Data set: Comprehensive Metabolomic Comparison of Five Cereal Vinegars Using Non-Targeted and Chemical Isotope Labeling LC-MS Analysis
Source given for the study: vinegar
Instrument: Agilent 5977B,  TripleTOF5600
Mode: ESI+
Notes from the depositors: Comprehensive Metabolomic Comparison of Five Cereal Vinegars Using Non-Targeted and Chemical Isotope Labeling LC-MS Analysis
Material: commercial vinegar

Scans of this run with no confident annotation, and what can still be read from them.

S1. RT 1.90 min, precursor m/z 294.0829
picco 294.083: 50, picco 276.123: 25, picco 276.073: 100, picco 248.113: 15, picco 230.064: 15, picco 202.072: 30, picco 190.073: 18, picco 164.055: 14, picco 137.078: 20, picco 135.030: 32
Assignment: Mass differences fit H2O to 276.073.

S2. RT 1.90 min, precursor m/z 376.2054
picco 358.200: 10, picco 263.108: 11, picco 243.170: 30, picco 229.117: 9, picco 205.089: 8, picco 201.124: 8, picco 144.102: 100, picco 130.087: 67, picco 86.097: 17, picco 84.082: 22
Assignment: By mass alone: 130.087 C6H12NO2+, 86.097 C5H12N+, 84.082 C5H10N+. Commonly read as 86.097 (leucine or isoleucine immonium), 84.082 (lysine or pipecolate immonium), though other structures fit.

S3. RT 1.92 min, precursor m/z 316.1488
picco 183.113: 48 "C9H15N2O2+", picco 173.128: 100 "C8H17N2O2+", picco 164.107: 14 "C10H14NO+", picco 138.092: 12 "C8H12NO+", picco 128.107: 22 "C7H14NO+", picco 116.070: 48 "C5H10NO2+", picco 84.046: 25, picco 74.061: 15 "C3H8NO+", picco 72.083: 42, picco 70.068: 45
Assignment: Ion formula probably C13H22N3O6+. (p = 0.89)

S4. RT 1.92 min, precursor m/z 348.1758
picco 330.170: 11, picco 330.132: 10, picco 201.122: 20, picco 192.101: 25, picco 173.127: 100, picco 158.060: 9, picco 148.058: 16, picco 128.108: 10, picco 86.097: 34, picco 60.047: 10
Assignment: Ion formula probably C14H26N3O7+. The call may need more than this one scan.

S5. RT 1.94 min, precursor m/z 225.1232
picco 225.125: 82 "C11H17N2O3+ (precursor)", picco 207.116: 51, picco 165.138: 40, picco 161.105: 27, picco 136.113: 28 "C9H14N+ (loss of C2H3NO3)", picco 134.095: 100 "C9H12N+ (loss of C2H5NO3)", picco 125.107: 32 "C7H13N2+", picco 95.059: 32, picco 84.080: 50 "C5H10N+", picco 80.050: 53 "C5H6N+"
Assignment: Ion formula probably C11H17N2O3+. (p = 0.78)

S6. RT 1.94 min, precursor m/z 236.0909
picco 218.112: 24, picco 218.086: 24, picco 190.123: 29, picco 190.085: 23, picco 174.089: 48, picco 172.079: 32, picco 146.097: 100 "C10H12N+ (loss of C2H2O4)", picco 131.071: 22 "C6H11O3+", picco 130.066: 22 "C9H8N+", picco 91.055: 30 "C7H7+"
Assignment: Likely formula C12H13NO4 ([M+H]+, ion C12H14NO4+). (p = 0.83)

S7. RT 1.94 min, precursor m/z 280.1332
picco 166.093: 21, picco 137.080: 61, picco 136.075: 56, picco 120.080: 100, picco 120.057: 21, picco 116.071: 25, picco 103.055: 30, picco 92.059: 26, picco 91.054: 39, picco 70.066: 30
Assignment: By mass alone: 116.071 C5H10NO2+, 103.055 C8H7+, 91.054 C7H7+. Commonly read as 91.054 (benzyl or tropylium), though other structures fit.

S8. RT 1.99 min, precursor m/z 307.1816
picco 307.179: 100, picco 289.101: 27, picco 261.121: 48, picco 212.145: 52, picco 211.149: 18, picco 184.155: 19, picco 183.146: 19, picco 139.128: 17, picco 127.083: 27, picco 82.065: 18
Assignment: By mass alone: 82.065 C5H8N+.

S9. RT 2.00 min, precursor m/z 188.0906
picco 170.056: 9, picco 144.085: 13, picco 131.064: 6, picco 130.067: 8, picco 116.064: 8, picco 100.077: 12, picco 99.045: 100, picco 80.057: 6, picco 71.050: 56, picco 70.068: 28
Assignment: Composition C8H14NO4+; not identified further. This scan alone may not settle the call.

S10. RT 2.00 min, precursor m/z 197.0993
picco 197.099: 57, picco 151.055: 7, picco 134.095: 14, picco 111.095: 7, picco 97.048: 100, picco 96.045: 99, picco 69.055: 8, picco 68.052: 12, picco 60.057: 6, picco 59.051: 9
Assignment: Composition C10H14NO3+; not identified further. The selected precursor is its M+1 isotope peak. (p = 0.96)

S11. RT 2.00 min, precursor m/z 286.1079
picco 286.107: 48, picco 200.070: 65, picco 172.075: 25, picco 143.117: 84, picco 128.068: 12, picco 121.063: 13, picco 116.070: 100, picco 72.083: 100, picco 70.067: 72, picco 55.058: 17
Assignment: By mass alone: 116.070 C5H10NO2+.

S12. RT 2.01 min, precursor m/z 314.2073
picco 297.159: 13, picco 255.134: 100 "C12H19N2O4+ (loss of C3H9N)", picco 254.152: 11, picco 227.139: 33 "C11H19N2O3+ (loss of C4H9NO)", picco 185.090: 15, picco 156.066: 17 "C7H10NO3+", picco 130.087: 13 "C6H12NO2+", picco 120.079: 14, picco 98.060: 10 "C5H8NO+", picco 88.112: 46 "C5H14N+"
Assignment: Ion formula probably C15H28N3O4+. (p = 0.56)

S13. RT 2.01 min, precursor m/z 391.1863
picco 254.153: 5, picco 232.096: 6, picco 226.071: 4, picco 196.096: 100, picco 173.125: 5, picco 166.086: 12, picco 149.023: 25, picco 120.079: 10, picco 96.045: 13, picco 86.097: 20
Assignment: Possibly a dimer of the ion at 196.096. By mass alone: 96.045 C5H6NO+, 86.097 C5H12N+. Commonly read as 86.097 (leucine or isoleucine immonium), though other structures fit. Formula candidates: C20H27N2O6+, score 0.11.

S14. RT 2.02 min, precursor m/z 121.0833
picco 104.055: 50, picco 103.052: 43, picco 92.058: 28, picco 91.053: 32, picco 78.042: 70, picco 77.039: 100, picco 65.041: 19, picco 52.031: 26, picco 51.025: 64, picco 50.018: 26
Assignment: Ion formula probably C8H10N+. The selected precursor is its M+1 isotope peak.

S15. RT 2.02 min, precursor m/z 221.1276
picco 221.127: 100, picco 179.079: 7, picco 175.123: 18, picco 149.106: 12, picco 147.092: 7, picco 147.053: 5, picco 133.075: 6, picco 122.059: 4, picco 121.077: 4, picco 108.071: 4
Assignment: Likely formula C12H16N2O2 ([M+H]+, ion C12H17N2O2+).
